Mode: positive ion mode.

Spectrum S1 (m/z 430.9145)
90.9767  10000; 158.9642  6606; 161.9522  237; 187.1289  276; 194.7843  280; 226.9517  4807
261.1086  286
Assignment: Reads as salt cluster ion (C6H6O12Na7+). Confidence 0.84. Eluted at 1089 s.

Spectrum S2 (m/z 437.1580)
108.1048  490; 156.8033  571; 222.2135  693; 227.0706  10000 C14H11O3+; 231.2043  512; 249.0521  4990 C14H10NaO3+
254.0190  603; 322.3763  533
Assignment: Best ion formula, uncertain: C23H26NaO7+. Confidence 0.81. Eluted at 816 s.
Possible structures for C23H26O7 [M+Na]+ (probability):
11% CC=C(C)C(=O)OC(C)(C)C1Oc2ccc3ccc(=O)oc3c2C1OC(=O)C(C)C
6% CC=C(C)C(=O)OC1C(OC(=O)C(C)C)c2c(ccc3ccc(=O)oc23)OC1(C)C
4% CC(C)=CC(=O)OC1C(OC(=O)C(C)C)c2c(ccc3ccc(=O)oc23)OC1(C)C
79% something else

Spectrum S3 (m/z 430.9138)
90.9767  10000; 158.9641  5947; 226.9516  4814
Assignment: Reads as salt cluster ion (C6H6O12Na7+). Confidence 0.84. Eluted at 1135 s.

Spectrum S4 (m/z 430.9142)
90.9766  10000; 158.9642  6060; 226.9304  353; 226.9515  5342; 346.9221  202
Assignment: Reads as salt cluster ion (C6H6O12Na7+). Confidence 0.84. Eluted at 1055 s.

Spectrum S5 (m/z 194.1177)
58.0656  1854 C3H8N+; 107.0492  309 C7H7O+ (loss of C4H9NO); 135.0440  6245 C8H7O2+ (loss of C3H9N); 194.1176  10000 C11H16NO2+ (precursor)
Assignment: [M]+ of C11H16NO2; best candidate, uncertain: (4-carboxyphenyl)methyl-trimethylazanium, C[N+](C)(C)Cc1ccc(C(=O)O)cc1. Confidence 0.58. Eluted at 904 s.
Possible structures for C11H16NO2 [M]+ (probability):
58% (4-carboxyphenyl)methyl-trimethylazanium, C[N+](C)(C)Cc1ccc(C(=O)O)cc1
6% (3-carboxyphenyl)methyl-trimethylazanium, C[N+](C)(C)Cc1cccc(C(=O)O)c1
36% something else

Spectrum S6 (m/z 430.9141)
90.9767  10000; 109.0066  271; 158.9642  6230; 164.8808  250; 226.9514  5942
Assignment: Reads as salt cluster ion (C6H6O12Na7+). Confidence 0.84. Eluted at 1072 s.

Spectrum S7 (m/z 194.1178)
58.0656  1740 C3H8N+; 107.0490  272 C7H7O+ (loss of C4H9NO); 135.0440  6064 C8H7O2+ (loss of C3H9N); 194.1175  10000 C11H16NO2+ (precursor)
Assignment: [M]+ of C11H16NO2; best candidate, uncertain: (4-carboxyphenyl)methyl-trimethylazanium, C[N+](C)(C)Cc1ccc(C(=O)O)cc1. Confidence 0.58. Eluted at 865 s.
Possible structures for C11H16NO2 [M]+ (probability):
58% (4-carboxyphenyl)methyl-trimethylazanium, C[N+](C)(C)Cc1ccc(C(=O)O)cc1
6% (3-carboxyphenyl)methyl-trimethylazanium, C[N+](C)(C)Cc1cccc(C(=O)O)c1
36% something else

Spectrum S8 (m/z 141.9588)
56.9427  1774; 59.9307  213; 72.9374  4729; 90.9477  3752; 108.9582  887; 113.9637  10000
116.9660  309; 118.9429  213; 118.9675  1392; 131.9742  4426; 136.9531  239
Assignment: Likely inorganic or metal-containing ion. Confidence 0.80. Eluted at 1180 s.

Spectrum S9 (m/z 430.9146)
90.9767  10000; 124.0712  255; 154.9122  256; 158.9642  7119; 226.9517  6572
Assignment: Reads as salt cluster ion (C6H6O12Na7+). Confidence 0.84. Eluted at 1025 s.

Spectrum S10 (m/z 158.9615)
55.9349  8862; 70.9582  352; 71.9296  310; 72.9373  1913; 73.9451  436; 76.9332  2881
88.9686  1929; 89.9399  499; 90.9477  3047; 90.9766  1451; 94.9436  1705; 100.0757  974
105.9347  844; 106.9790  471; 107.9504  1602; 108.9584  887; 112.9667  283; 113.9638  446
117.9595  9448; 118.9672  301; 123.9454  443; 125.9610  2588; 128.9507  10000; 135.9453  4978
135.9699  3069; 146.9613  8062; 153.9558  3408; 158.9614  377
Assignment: Likely inorganic or metal-containing ion. Confidence 0.80. Eluted at 1166 s.

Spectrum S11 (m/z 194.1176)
58.0656  1815 C3H8N+; 107.0492  368 C7H7O+ (loss of C4H9NO); 135.0440  6299 C8H7O2+ (loss of C3H9N); 194.1175  10000 C11H16NO2+ (precursor)
Assignment: [M]+ of C11H16NO2; best candidate, uncertain: (4-carboxyphenyl)methyl-trimethylazanium, C[N+](C)(C)Cc1ccc(C(=O)O)cc1. Confidence 0.58. Eluted at 835 s.
Possible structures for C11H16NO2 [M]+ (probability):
58% (4-carboxyphenyl)methyl-trimethylazanium, C[N+](C)(C)Cc1ccc(C(=O)O)cc1
6% (3-carboxyphenyl)methyl-trimethylazanium, C[N+](C)(C)Cc1cccc(C(=O)O)c1
36% something else

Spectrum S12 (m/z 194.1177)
58.0656  1959 C3H8N+; 107.0489  352 C7H7O+ (loss of C4H9NO); 135.0440  6265 C8H7O2+ (loss of C3H9N); 194.1175  10000 C11H16NO2+ (precursor)
Assignment: [M]+ of C11H16NO2; best candidate, uncertain: (4-carboxyphenyl)methyl-trimethylazanium, C[N+](C)(C)Cc1ccc(C(=O)O)cc1. Confidence 0.58. Eluted at 817 s.
Possible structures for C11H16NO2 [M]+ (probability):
58% (4-carboxyphenyl)methyl-trimethylazanium, C[N+](C)(C)Cc1ccc(C(=O)O)cc1
6% (3-carboxyphenyl)methyl-trimethylazanium, C[N+](C)(C)Cc1cccc(C(=O)O)c1
36% something else

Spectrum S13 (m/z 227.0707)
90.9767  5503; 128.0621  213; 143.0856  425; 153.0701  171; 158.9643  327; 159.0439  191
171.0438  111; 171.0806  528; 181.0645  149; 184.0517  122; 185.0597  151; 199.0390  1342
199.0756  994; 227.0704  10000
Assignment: Composition C14H11O3+; not identified further. Eluted at 861 s.

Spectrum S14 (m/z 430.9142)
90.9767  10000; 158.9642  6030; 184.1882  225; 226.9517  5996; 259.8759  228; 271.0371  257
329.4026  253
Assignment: Reads as salt cluster ion (C6H6O12Na7+). Confidence 0.84. Eluted at 1105 s.

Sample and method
MS platform: Q Exactive
Preparation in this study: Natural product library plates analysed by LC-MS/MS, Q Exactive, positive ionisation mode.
Method: Q Exactive, positive mode
Material: natural product library plate
Study: NIH NPAC ACONN Natural Products - Q-Exactive - Positive
Keywords: Natural Products
MassIVE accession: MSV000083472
